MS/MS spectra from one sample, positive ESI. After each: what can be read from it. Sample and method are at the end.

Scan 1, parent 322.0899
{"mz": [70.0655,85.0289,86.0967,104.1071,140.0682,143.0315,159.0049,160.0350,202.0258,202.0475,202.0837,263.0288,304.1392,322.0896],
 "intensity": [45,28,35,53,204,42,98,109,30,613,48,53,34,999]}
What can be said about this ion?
[M+K]+ of C10H21NO8; probably O=CC(NCC(O)C(O)CO)C(O)C(O)C(O)CO or a near isomer. Class: Organooxygen compounds. Another ion of the same compound would help confirm this. (p = 0.74). RT = 17 s.
Assigned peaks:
- 322.0896 precursor
- 202.0837 C7H17KNO3+ (C3H4O5 lost)
- 202.0475 C6H13KNO4+ (C4H8O4 lost)
- 159.0049 C4H8KO4+ (C6H13NO4 lost)
- 104.1071 C5H14NO+
- 86.0967 C5H12N+
- 85.0289 C4H5O2+
- 70.0655 C4H8N+

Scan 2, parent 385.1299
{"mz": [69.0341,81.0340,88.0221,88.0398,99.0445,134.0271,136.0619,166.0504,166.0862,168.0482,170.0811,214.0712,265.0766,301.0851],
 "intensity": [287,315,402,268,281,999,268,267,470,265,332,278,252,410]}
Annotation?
By mass alone: 136.0619 C5H6N5+, 99.0445 C5H7O2+, 88.0398 C3H6NO2+, 81.0340 C5H5O+, 69.0341 C4H5O+. Commonly read as 136.0619 (protonated adenine), though other structures fit. Formula: undetermined. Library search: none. RT = 18 s

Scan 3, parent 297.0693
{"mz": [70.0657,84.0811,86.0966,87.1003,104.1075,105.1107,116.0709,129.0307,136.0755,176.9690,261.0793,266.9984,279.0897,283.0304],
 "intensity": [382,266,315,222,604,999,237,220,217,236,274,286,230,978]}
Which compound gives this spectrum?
Tentative composition C8H20KNO6P+. The selected precursor is its M+1 isotope peak. RT = 19 s

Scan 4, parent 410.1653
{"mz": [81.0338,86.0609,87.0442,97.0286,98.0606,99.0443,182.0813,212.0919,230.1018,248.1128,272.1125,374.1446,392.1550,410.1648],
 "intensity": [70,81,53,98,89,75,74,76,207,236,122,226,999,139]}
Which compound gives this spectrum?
Tentative composition C16H28NO11+. (p = 0.84). RT = 21 s.
Assigned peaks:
- 410.1648 precursor
- 392.1550 C16H26NO10+ (H2O lost)
- 374.1446 C16H24NO9+ (2 H2O lost)
- 272.1125 C12H18NO6+ (C4H10O5 lost)
- 248.1128 C10H18NO6+ (C6H10O5 lost)
- 212.0919 C10H14NO4+ (C6H14O7 lost)
- 182.0813 C9H12NO3+
- 99.0443 C5H7O2+
- 98.0606 C5H8NO+
- 97.0286 C5H5O2+
- 87.0442 C4H7O2+
- 86.0609 C4H8NO+
- 81.0338 C5H5O+

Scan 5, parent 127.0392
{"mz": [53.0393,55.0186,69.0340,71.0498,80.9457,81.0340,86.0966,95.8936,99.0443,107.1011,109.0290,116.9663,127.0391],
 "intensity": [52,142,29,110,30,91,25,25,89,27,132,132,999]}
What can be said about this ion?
Losses from the precursor: H2O to 109.0290, CO to 99.0443, CH2O2 to 81.0340, C2H2O3 to 53.0393. By mass alone: 109.0290 C6H5O2+, 99.0443 C5H7O2+, 81.0340 C5H5O+, 71.0498 C4H7O+, 69.0340 C4H5O+. Formula: undetermined. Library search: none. RT = 93 s

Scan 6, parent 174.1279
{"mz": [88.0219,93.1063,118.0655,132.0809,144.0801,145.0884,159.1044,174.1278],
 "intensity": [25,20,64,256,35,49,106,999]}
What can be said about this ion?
Likely 2,2,4-Trimethyl-1,2-dihydroquinoline, CC1=CC(C)(C)Nc2ccccc21 (C12H15N, [M+H]+). Class: Quinolines and derivatives. (p = 0.85). RT = 153 s.
Chance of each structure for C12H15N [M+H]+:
- 2,2,4-Trimethyl-1,2-dihydroquinoline, CC1=CC(C)(C)Nc2ccccc21 85%
- other 15%
Assigned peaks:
- 174.1278 precursor
- 159.1044 C11H13N+•
- 145.0884 C10H11N+•
- 144.0801 C10H10N+ (C2H6 lost)
- 132.0809 C9H10N+ (C3H6 lost)
- 118.0655 C8H8N+ (C4H8 lost)

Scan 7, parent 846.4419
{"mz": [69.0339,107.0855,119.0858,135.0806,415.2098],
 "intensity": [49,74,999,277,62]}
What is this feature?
By mass alone: 135.0806 C9H11O+, 119.0858 C9H11+, 107.0855 C8H11+. Formula: undetermined. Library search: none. RT = 310 s

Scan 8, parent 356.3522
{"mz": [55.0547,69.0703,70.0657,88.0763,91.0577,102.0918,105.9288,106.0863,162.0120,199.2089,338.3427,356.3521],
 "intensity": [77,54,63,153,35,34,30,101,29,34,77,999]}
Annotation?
Tentatively n-oleyldiethanolamine, CCCCCCCCC=CCCCCCCCCN(CCO)CCO or a related isomer (C22H45NO2, [M+H]+). (p = 0.70). RT = 314 s.
Chance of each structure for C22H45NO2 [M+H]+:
- n-oleyldiethanolamine, CCCCCCCCC=CCCCCCCCCN(CCO)CCO 70%
- other 30%
Assigned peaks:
- 356.3521 precursor
- 338.3427 C22H44NO+ (H2O lost)
- 106.0863 C4H12NO2+
- 102.0918 C5H12NO+
- 88.0763 C4H10NO+
- 70.0657 C4H8N+
- 69.0703 C5H9+
- 55.0547 C4H7+

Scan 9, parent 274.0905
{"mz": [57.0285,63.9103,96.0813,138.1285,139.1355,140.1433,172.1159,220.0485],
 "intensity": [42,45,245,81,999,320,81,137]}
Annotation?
By mass alone: 96.0813 C6H10N+. Formula: undetermined. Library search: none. RT = 318 s

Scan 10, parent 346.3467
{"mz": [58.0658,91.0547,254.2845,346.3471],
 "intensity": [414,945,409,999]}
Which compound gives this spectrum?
[M]+ of C24H44N; probably benzyl-dimethyl-pentadecylazanium, CCCCCCCCCCCCCCC[N+](C)(C)Cc1ccccc1 or a near isomer. Class: Benzene and substituted derivatives. (p = 0.75). RT = 331 s.
Chance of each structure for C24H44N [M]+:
- benzyl-dimethyl-pentadecylazanium, CCCCCCCCCCCCCCC[N+](C)(C)Cc1ccccc1 75%
- other 25%
Assigned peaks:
- 346.3471 precursor
- 254.2845 C17H36N+ (C7H8 lost)
- 91.0547 C7H7+
- 58.0658 C3H8N+

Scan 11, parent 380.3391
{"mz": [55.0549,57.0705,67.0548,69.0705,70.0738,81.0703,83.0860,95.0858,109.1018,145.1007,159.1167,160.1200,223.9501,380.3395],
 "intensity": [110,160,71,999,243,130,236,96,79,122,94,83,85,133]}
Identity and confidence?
Ion formula C28H43+; adduct and structure open. Class: Steroids and steroid derivatives. The selected precursor is its M+1 isotope peak. (p = 0.97). RT = 345 s

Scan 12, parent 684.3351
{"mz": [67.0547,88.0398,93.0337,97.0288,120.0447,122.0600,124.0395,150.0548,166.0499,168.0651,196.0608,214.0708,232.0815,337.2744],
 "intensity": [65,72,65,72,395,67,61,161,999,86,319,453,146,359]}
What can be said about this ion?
By mass alone: 150.0548 C8H8NO2+, 124.0395 C6H6NO2+, 122.0600 C7H8NO+, 97.0288 C5H5O2+, 93.0337 C6H5O+, 88.0398 C3H6NO2+, 67.0547 C5H7+. Formula candidates: C35H51NNaO11+ 0.14. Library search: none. RT = 353 s

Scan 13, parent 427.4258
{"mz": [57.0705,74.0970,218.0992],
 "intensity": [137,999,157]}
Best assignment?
Formula candidates: C26H55N2O2+ 0.58. Top candidate: [M+H]+ of C26H54N2O2. Assuming C26H55N2O2+: main product ions: 74.0970 C4H12N+, 57.0705 C4H9+. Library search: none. RT = 360 s

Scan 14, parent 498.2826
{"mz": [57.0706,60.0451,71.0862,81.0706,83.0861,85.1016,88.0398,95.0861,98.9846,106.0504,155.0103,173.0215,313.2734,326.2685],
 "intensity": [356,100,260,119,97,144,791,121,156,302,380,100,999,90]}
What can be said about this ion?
A weak lead: LPS 16:0, C22H44NO9P, [M+H]+. (p = 0.61). RT = 360 s.
Assigned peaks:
- 326.2685 C19H36NO3+ (C3H9O6P lost)
- 313.2734 C19H37O3+ (C3H8NO6P lost)
- 173.0215 C3H10O6P+
- 155.0103 C3H8O5P+
- 106.0504 C3H8NO3+
- 98.9846 H4O4P+
- 95.0861 C7H11+
- 88.0398 C3H6NO2+
- 85.1016 C6H13+
- 83.0861 C6H11+
- 81.0706 C6H9+
- 71.0862 C5H11+
- 60.0451 C2H6NO+
- 57.0706 C4H9+

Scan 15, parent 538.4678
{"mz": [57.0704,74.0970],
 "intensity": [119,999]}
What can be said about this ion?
By mass alone: 74.0970 C4H12N+, 57.0704 C4H9+. Formula: undetermined. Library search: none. RT = 361 s

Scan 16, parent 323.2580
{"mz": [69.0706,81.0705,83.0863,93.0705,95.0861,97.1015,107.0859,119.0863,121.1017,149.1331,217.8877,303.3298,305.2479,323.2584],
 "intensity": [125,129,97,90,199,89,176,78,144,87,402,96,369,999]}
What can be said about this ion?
Ion C20H35O3+, likely [M+H]+ of C20H34O3; structure open. Class: Hydroxy acids and derivatives. (p = 0.82). RT = 370 s.
Chance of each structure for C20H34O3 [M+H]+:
- CCCc1oc(CCCCCCCCCCC(=O)O)c(C)c1C 19%
- CCCCCc1oc(CCCCCCCCC(=O)O)c(C)c1C 10%
- other 71%
Assigned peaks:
- 323.2584 precursor
- 305.2479 C20H33O2+ (H2O lost)
- 149.1331 C11H17+ (C9H18O3 lost)
- 121.1017 C9H13+
- 119.0863 C9H11+
- 107.0859 C8H11+
- 97.1015 C7H13+
- 95.0861 C7H11+
- 93.0705 C7H9+
- 83.0863 C6H11+
- 81.0705 C6H9+
- 69.0706 C5H9+

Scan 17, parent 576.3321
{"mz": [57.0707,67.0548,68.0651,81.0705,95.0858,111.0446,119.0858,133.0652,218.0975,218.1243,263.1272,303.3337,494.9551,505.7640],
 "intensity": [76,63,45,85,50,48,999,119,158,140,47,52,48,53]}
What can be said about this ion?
Formula candidates: C35H46NO6+ 0.50. Assuming C35H46NO6+: fragments: 218.0975 C16H12N+, 133.0652 C9H9O+, 119.0858 C9H11+, 111.0446 C6H7O2+, 95.0858 C7H11+, 81.0705 C6H9+, 67.0548 C5H7+, 57.0707 C4H9+. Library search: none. RT = 370 s

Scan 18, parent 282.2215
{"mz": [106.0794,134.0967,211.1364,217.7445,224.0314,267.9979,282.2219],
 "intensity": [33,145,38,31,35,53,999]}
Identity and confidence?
Ion C20H28N+, likely [M+H]+ of C20H27N; structure open. (p = 0.85). RT = 374 s.
Assigned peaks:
- 282.2219 precursor
- 211.1364 C15H17N+•
- 134.0967 C9H12N+ (C11H16 lost)

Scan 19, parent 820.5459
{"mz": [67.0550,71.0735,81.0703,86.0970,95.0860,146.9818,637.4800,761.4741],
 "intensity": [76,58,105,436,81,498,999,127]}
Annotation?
Ion C44H80NNaO9P+, likely [M+Na]+ of C44H80NO9P; structure open. (p = 0.73). RT = 376 s.
Assigned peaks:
- 761.4741 C41H71NaO9P+ (C3H9N lost)
- 146.9818 C2H5NaO4P+
- 95.0860 C7H11+
- 86.0970 C5H12N+
- 81.0703 C6H9+
- 67.0550 C5H7+

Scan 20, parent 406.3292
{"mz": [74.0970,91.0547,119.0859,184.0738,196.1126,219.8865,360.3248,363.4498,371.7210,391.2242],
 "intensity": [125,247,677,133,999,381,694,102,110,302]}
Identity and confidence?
Tentative composition C23H45NNaO3+. RT = 377 s

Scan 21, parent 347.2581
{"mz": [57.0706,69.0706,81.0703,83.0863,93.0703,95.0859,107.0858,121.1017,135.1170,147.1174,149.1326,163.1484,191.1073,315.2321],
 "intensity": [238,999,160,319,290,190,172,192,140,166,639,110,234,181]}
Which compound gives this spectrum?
Tentatively Volemolide, COC12CCC3(C)C(CCC3C(C)C=CC(C)C(C)C)C1=CC(=O)O2 or a related isomer (C22H34O3, [M+H]+). (p = 0.50). RT = 378 s.
Chance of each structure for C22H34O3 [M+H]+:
- Volemolide, COC12CCC3(C)C(CCC3C(C)C=CC(C)C(C)C)C1=CC(=O)O2 43%
- COC(=O)C1=CC(=O)CCC2(C)C1CCC2C(C)C=CC(C)C(C)C 6%
- Demethylincisterol A5, CC(=CC(C)C1CCC2C3=CC(=O)OC3(O)CCC21C)C(C)C(C)C 4%
- other 47%
Assigned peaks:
- 315.2321 C21H31O2+ (CH4O lost)
- 191.1073 C12H15O2+ (C10H20O lost)
- 163.1484 C12H19+ (C10H16O3 lost)
- 149.1326 C11H17+ (C11H18O3 lost)
- 147.1174 C11H15+
- 135.1170 C10H15+
- 121.1017 C9H13+
- 107.0858 C8H11+
- 95.0859 C7H11+
- 93.0703 C7H9+
- 83.0863 C6H11+
- 81.0703 C6H9+
- 69.0706 C5H9+
- 57.0706 C4H9+

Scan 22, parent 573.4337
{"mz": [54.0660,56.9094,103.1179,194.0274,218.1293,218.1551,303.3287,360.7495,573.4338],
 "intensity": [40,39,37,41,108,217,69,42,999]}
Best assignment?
Ion formula C30H62NaO8+; adduct and structure open. Another ion of the same compound would help confirm this. RT = 382 s

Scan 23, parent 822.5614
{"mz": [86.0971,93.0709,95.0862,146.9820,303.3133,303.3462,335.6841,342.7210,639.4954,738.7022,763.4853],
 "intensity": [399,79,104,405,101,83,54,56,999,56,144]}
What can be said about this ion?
Probably PC 36:3;O, C44H82NO9P, as [M+Na]+. (p = 0.76). RT = 387 s.
Assigned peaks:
- 146.9820 C2H5NaO4P+
- 95.0862 C7H11+
- 93.0709 C7H9+
- 86.0971 C5H12N+

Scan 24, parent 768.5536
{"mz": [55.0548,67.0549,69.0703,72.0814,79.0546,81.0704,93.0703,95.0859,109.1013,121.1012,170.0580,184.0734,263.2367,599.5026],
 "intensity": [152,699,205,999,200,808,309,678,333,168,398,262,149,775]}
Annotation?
Tentatively CCCCCC=CCC=CCCCCCCCC(=O)OCC(COP(=O)(O)OCCN(C)C)OC(=O)CCCCCCCC=CCC=CCCCCC or a related isomer (C43H78NO8P, [M+H]+). Class: Glycerophospholipids. (p = 0.63). RT = 424 s.
Chance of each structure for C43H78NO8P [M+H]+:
- CCCCCC=CCC=CCCCCCCCC(=O)OCC(COP(=O)(O)OCCN(C)C)OC(=O)CCCCCCCC=CCC=CCCCCC 63%
- CCCCCC=CCC=CCC=CCC=CCCCCCC(=O)OCC(COP(=O)(O)OCCN(C)C)OC(=O)CCCCCCCCCCCCC 3%
- CCCCCC=CCC=CCC=CCC=CCCCCCC(=O)OC(COC(=O)CCCCCCCCCCCCC)COP(=O)(O)OCCN(C)C 3%
- other 31%
Assigned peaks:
- 599.5026 C39H67O4+ (C4H12NO4P lost)
- 263.2367 C18H31O+
- 184.0734 C5H15NO4P+
- 170.0580 C4H13NO4P+
- 121.1012 C9H13+
- 109.1013 C8H13+
- 95.0859 C7H11+
- 93.0703 C7H9+
- 81.0704 C6H9+
- 79.0546 C6H7+
- 72.0814 C4H10N+
- 69.0703 C5H9+
- 67.0549 C5H7+
- 55.0548 C4H7+

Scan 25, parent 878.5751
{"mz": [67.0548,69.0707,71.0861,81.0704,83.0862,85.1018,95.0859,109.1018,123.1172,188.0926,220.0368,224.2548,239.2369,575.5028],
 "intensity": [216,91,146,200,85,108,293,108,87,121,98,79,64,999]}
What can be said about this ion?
Tentatively CCCCCC=CCC=CCCCCCCCC(=O)OC(COC(=O)CCCCCCCCCCCCCCC)COP(=O)(O)OCCNCC1(O)OCC(O)C(O)C1O or a related isomer (C45H84NO13P, [M+H]+). Class: Glycerophospholipids. (p = 0.52). RT = 435 s.
Chance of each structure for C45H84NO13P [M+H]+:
- CCCCCC=CCC=CCCCCCCCC(=O)OC(COC(=O)CCCCCCCCCCCCCCC)COP(=O)(O)OCCNCC1(O)OCC(O)C(O)C1O 36%
- other 64%
Assigned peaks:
- 575.5028 C37H67O4+
- 239.2369 C16H31O+
- 220.0368 C7H11NO5P+
- 188.0926 C8H14NO4+
- 123.1172 C9H15+
- 109.1018 C8H13+
- 95.0859 C7H11+
- 85.1018 C6H13+
- 83.0862 C6H11+
- 81.0704 C6H9+
- 71.0861 C5H11+
- 69.0707 C5H9+
- 67.0548 C5H7+

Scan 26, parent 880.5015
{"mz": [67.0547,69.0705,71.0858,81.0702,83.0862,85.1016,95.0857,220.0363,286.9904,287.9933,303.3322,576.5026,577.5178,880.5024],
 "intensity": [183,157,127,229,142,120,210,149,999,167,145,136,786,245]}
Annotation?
By mass alone: 95.0857 C7H11+, 85.1016 C6H13+, 83.0862 C6H11+, 81.0702 C6H9+, 71.0858 C5H11+, 69.0705 C5H9+, 67.0547 C5H7+. Formula: undetermined. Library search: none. RT = 490 s

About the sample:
Organisms in the study include: Botrytis cinerea, Bacillus subtilis
Acquired on: Q Exactive HF
Run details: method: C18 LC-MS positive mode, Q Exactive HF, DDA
Project: Botrytis-Bacillus - Interaction
Keywords: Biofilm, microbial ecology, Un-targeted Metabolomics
